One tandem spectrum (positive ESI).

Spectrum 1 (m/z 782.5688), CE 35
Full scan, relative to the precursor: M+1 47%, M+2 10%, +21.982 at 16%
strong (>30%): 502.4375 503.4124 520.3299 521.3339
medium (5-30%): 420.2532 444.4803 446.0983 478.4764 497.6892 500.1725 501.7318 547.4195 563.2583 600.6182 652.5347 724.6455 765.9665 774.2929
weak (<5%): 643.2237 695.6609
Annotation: Best ion formula, uncertain: C44H81NO8P+. This scan alone may not settle the call. Retention time: 2689 s.

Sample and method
Organism listed for the study: Cucurbita maxima
Instrument: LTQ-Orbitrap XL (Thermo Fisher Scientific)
Sample: isolate: KDRI2022_SE67_CM0001; treatment: raw; tissue: fruit
Study: LC-MS analysis of boiled squash
